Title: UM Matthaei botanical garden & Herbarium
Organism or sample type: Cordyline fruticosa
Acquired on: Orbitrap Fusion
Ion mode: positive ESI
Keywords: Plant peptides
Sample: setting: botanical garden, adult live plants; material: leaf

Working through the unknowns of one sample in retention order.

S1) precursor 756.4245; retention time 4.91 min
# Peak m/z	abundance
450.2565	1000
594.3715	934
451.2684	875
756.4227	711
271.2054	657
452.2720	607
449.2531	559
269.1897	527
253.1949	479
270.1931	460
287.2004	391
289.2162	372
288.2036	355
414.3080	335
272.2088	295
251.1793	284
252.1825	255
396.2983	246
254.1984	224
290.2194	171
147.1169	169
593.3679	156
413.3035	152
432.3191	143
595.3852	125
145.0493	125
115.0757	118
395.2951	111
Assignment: Composition C39H63O14+; not identified further. What was isolated is the M+1 isotope of that ion. Confidence 0.97.

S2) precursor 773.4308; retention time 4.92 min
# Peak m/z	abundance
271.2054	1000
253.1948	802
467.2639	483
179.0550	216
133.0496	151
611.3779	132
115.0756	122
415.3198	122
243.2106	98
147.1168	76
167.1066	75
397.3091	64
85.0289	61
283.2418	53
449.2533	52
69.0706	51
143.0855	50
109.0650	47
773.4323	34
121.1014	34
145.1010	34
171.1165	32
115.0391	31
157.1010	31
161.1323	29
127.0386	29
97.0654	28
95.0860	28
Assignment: Ion C39H65O15+, likely [M+H]+ of C39H64O15; structure open. Confidence 0.76.
Fragment ions: m/z 69.0706 C5H9+; m/z 85.0289 C4H5O2+; m/z 109.0650 C7H9O+; m/z 115.0756 C6H11O2+; m/z 133.0496 C5H9O4+; m/z 143.0855 C11H11+; m/z 147.1168 C11H15+; m/z 167.1066 C10H15O2+; m/z 179.0550 C6H11O6+; m/z 243.2106 C18H27+; m/z 253.1948 C19H25+; m/z 271.2054 C19H27O+; m/z 283.2418 C21H31+; m/z 397.3091 C27H41O2+; m/z 415.3198 C27H43O3+; m/z 449.2533 C25H37O7+; m/z 467.2639 C25H39O8+; m/z 611.3779 C33H55O10+; m/z 773.4323 precursor

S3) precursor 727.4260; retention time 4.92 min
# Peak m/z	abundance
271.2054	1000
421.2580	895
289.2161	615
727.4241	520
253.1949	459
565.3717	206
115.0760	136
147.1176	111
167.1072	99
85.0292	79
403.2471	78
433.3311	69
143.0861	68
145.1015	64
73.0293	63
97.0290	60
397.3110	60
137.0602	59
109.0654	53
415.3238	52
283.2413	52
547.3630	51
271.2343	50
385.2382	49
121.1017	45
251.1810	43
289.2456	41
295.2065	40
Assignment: Ion C38H63O13+, likely [M+H]+ of C38H62O13; structure open. Likely class: Steroids and steroid derivatives. Confidence 0.81.
Fragment ions: m/z 73.0293 C3H5O2+; m/z 85.0292 C4H5O2+; m/z 97.0290 C5H5O2+; m/z 109.0654 C7H9O+; m/z 115.0760 C6H11O2+; m/z 121.1017 C9H13+; m/z 137.0602 C8H9O2+; m/z 143.0861 C11H11+; m/z 145.1015 C11H13+; m/z 147.1176 C11H15+; m/z 167.1072 C10H15O2+; m/z 251.1810 C19H23+; m/z 253.1949 C19H25+; m/z 271.2054 C19H27O+; m/z 283.2413 C21H31+; m/z 289.2161 C19H29O2+; m/z 295.2065 C21H27O+; m/z 385.2382 C24H33O4+; m/z 397.3110 C27H41O2+; m/z 403.2471 C24H35O5+; m/z 421.2580 C24H37O6+; m/z 433.3311 C27H45O4+; m/z 547.3630 C32H51O7+; m/z 565.3717 C32H53O8+; m/z 727.4241 precursor

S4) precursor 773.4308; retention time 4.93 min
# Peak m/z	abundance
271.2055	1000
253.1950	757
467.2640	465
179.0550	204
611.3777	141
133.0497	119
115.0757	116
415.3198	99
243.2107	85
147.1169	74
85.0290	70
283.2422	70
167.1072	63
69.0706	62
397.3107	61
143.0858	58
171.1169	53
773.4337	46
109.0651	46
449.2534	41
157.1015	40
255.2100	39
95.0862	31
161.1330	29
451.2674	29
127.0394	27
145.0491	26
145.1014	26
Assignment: Ion C39H65O15+, likely [M+H]+ of C39H64O15; structure open. Confidence 0.76.
Fragment ions: m/z 69.0706 C5H9+; m/z 85.0290 C4H5O2+; m/z 109.0651 C7H9O+; m/z 115.0757 C6H11O2+; m/z 133.0497 C5H9O4+; m/z 143.0858 C11H11+; m/z 147.1169 C11H15+; m/z 157.1015 C12H13+; m/z 167.1072 C10H15O2+; m/z 171.1169 C13H15+; m/z 179.0550 C6H11O6+; m/z 243.2107 C18H27+; m/z 253.1950 C19H25+; m/z 271.2055 C19H27O+; m/z 283.2422 C21H31+; m/z 397.3107 C27H41O2+; m/z 415.3198 C27H43O3+; m/z 449.2534 C25H37O7+; m/z 467.2640 C25H39O8+; m/z 611.3777 C33H55O10+; m/z 773.4337 precursor

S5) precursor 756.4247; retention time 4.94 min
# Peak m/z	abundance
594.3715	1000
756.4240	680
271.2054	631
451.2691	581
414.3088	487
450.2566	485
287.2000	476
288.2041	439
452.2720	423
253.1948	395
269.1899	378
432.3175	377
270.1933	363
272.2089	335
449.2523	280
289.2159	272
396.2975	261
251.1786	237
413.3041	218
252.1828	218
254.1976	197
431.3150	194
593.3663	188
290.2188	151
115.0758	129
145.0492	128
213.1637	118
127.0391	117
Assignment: Composition C39H63O14+; not identified further. What was isolated is the M+1 isotope of that ion.

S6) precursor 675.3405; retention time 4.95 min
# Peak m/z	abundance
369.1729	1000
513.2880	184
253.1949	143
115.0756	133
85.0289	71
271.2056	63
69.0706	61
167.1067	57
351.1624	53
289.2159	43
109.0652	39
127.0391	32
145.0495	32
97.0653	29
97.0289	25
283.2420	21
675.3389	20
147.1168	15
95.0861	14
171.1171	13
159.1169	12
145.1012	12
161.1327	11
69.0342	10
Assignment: Ion formula probably C33H55O12S+. Likely class: Steroids and steroid derivatives. Confidence 0.81.
Fragment ions: m/z 69.0706 C5H9+; m/z 85.0289 C4H5O2+; m/z 115.0756 C6H11O2+; m/z 167.1067 C10H15O2+; m/z 253.1949 C19H25+; m/z 271.2056 C19H27O+; m/z 289.2159 C19H29O2+; m/z 351.1624 C19H27O4S+; m/z 369.1729 C19H29O5S+; m/z 513.2880 C27H45O7S+; m/z 675.3389 precursor

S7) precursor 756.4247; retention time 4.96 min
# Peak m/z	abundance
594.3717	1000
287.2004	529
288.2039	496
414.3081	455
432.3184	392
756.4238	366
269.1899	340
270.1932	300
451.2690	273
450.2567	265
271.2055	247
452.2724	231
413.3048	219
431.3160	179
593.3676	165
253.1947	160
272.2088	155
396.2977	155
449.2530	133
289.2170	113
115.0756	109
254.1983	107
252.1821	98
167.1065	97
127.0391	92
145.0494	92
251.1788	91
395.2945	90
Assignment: Composition C39H63O14+; not identified further. What was isolated is the M+1 isotope of that ion.

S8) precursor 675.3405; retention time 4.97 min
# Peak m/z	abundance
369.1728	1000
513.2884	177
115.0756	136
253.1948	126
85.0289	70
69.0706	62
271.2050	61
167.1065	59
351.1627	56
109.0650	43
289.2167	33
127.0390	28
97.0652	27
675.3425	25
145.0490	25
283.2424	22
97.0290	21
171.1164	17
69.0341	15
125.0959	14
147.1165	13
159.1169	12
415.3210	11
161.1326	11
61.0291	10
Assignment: Ion formula probably C33H55O12S+. Confidence 0.81.
Fragment ions: m/z 69.0706 C5H9+; m/z 85.0289 C4H5O2+; m/z 109.0650 C7H9O+; m/z 115.0756 C6H11O2+; m/z 167.1065 C10H15O2+; m/z 253.1948 C19H25+; m/z 271.2050 C19H27O+; m/z 351.1627 C19H27O4S+; m/z 369.1728 C19H29O5S+; m/z 513.2884 C27H45O7S+; m/z 675.3425 precursor

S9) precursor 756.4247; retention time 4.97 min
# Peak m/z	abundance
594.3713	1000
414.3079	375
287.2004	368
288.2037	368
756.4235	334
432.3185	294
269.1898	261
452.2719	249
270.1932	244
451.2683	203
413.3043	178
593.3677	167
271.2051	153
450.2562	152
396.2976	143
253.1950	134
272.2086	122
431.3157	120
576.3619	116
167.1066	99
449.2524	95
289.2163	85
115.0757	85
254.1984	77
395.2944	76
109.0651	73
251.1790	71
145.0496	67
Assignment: Composition C39H63O14+; not identified further. What was isolated is the M+1 isotope of that ion.

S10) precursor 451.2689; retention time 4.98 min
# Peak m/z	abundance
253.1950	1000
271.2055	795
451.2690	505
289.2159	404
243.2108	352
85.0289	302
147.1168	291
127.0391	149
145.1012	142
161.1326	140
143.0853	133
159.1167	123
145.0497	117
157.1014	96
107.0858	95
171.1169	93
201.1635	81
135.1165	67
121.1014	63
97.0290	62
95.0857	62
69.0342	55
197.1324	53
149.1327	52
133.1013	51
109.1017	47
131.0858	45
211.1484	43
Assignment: Ion formula probably C25H39O7+. May be an in-source fragment. Confidence 0.79.
Fragment ions: m/z 69.0342 C4H5O+; m/z 85.0289 C4H5O2+; m/z 95.0857 C7H11+; m/z 97.0290 C5H5O2+; m/z 107.0858 C8H11+; m/z 109.1017 C8H13+; m/z 121.1014 C9H13+; m/z 131.0858 C10H11+; m/z 133.1013 C10H13+; m/z 135.1165 C10H15+; m/z 143.0853 C11H11+; m/z 145.0497 C6H9O4+; m/z 145.1012 C11H13+; m/z 147.1168 C11H15+; m/z 149.1327 C11H17+; m/z 157.1014 C12H13+; m/z 159.1167 C12H15+; m/z 161.1326 C12H17+; m/z 171.1169 C13H15+; m/z 197.1324 C15H17+; m/z 201.1635 C15H21+; m/z 211.1484 C16H19+; m/z 243.2108 C18H27+; m/z 253.1950 C19H25+; m/z 271.2055 C19H27O+; m/z 289.2159 C19H29O2+; m/z 451.2690 precursor

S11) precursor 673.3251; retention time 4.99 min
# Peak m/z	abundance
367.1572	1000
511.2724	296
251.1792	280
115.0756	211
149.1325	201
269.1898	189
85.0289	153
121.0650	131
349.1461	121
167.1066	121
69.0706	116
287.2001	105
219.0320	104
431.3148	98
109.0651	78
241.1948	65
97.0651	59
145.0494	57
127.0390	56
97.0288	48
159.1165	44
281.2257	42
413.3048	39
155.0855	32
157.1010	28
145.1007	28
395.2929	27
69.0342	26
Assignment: Ion formula probably C33H53O12S+. Confidence 0.69.
Fragment ions: m/z 69.0706 C5H9+; m/z 85.0289 C4H5O2+; m/z 97.0288 C5H5O2+; m/z 97.0651 C6H9O+; m/z 109.0651 C7H9O+; m/z 115.0756 C6H11O2+; m/z 121.0650 C8H9O+; m/z 145.0494 C6H9O4+; m/z 149.1325 C11H17+; m/z 159.1165 C12H15+; m/z 167.1066 C10H15O2+; m/z 219.0320 C8H11O5S+; m/z 241.1948 C18H25+; m/z 251.1792 C19H23+; m/z 269.1898 C19H25O+; m/z 281.2257 C21H29+; m/z 287.2001 C19H27O2+; m/z 349.1461 C19H25O4S+; m/z 367.1572 C19H27O5S+; m/z 431.3148 C27H43O4+; m/z 511.2724 C27H43O7S+

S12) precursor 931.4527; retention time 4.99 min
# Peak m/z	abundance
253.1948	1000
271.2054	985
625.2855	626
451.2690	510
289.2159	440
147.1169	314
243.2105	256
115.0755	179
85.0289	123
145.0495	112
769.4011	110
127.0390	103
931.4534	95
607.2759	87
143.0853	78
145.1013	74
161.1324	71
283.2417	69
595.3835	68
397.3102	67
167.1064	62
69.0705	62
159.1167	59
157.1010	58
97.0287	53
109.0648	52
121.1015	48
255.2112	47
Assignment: Ion formula probably C45H71O20+. Likely class: Steroids and steroid derivatives. Confidence 0.79.
Fragment ions: m/z 69.0705 C5H9+; m/z 85.0289 C4H5O2+; m/z 97.0287 C5H5O2+; m/z 109.0648 C7H9O+; m/z 115.0755 C6H11O2+; m/z 121.1015 C9H13+; m/z 143.0853 C11H11+; m/z 145.0495 C6H9O4+; m/z 145.1013 C11H13+; m/z 147.1169 C11H15+; m/z 157.1010 C12H13+; m/z 159.1167 C12H15+; m/z 161.1324 C12H17+; m/z 167.1064 C10H15O2+; m/z 243.2105 C18H27+; m/z 253.1948 C19H25+; m/z 255.2112 C19H27+; m/z 271.2054 C19H27O+; m/z 283.2417 C21H31+; m/z 289.2159 C19H29O2+; m/z 397.3102 C27H41O2+; m/z 451.2690 C25H39O7+; m/z 595.3835 C33H55O9+; m/z 607.2759 C31H43O12+; m/z 625.2855 C31H45O13+; m/z 769.4011 C39H61O15+; m/z 931.4534 precursor

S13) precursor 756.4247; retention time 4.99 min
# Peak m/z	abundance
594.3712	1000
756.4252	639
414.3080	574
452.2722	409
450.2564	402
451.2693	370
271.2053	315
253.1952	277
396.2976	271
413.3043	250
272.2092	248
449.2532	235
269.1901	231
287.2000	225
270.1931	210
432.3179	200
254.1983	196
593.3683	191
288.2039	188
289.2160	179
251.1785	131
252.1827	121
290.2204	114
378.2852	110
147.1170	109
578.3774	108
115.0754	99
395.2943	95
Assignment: Composition C39H63O14+; not identified further. What was isolated is the M+1 isotope of that ion.

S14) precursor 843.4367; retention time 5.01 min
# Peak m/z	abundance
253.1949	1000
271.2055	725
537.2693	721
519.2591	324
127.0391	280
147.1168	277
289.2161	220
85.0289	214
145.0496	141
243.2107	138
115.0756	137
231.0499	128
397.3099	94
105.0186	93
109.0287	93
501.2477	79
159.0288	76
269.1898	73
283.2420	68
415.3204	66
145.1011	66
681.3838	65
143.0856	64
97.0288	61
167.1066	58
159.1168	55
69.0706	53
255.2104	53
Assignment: Ion C42H67O17+, likely [M+H]+ of C42H66O17; structure open. Likely class: Steroids and steroid derivatives. Confidence 0.84.
Fragment ions: m/z 69.0706 C5H9+; m/z 85.0289 C4H5O2+; m/z 97.0288 C5H5O2+; m/z 105.0186 C3H5O4+; m/z 109.0287 C6H5O2+; m/z 115.0756 C6H11O2+; m/z 143.0856 C11H11+; m/z 145.0496 C6H9O4+; m/z 145.1011 C11H13+; m/z 147.1168 C11H15+; m/z 159.0288 C6H7O5+; m/z 159.1168 C12H15+; m/z 167.1066 C10H15O2+; m/z 231.0499 C9H11O7+; m/z 243.2107 C18H27+; m/z 253.1949 C19H25+; m/z 255.2104 C19H27+; m/z 269.1898 C19H25O+; m/z 271.2055 C19H27O+; m/z 283.2420 C21H31+; m/z 289.2161 C19H29O2+; m/z 397.3099 C27H41O2+; m/z 415.3204 C27H43O3+; m/z 501.2477 C28H37O8+; m/z 519.2591 C28H39O9+; m/z 537.2693 C28H41O10+; m/z 681.3838 C36H57O12+

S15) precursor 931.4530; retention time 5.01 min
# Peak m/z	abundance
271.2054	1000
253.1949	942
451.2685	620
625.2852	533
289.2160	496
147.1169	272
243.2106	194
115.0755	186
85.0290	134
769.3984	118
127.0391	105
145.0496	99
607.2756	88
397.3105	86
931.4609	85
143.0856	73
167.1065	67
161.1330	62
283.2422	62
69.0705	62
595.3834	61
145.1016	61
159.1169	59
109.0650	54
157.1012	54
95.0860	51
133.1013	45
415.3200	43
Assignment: Ion formula probably C45H71O20+. Likely class: Steroids and steroid derivatives. Confidence 0.79.
Fragment ions: m/z 69.0705 C5H9+; m/z 85.0290 C4H5O2+; m/z 95.0860 C7H11+; m/z 109.0650 C7H9O+; m/z 115.0755 C6H11O2+; m/z 133.1013 C10H13+; m/z 143.0856 C11H11+; m/z 145.0496 C6H9O4+; m/z 145.1016 C11H13+; m/z 147.1169 C11H15+; m/z 157.1012 C12H13+; m/z 159.1169 C12H15+; m/z 161.1330 C12H17+; m/z 167.1065 C10H15O2+; m/z 243.2106 C18H27+; m/z 253.1949 C19H25+; m/z 271.2054 C19H27O+; m/z 283.2422 C21H31+; m/z 289.2160 C19H29O2+; m/z 397.3105 C27H41O2+; m/z 415.3200 C27H43O3+; m/z 451.2685 C25H39O7+; m/z 595.3834 C33H55O9+; m/z 607.2756 C31H43O12+; m/z 625.2852 C31H45O13+; m/z 769.3984 C39H61O15+; m/z 931.4609 precursor
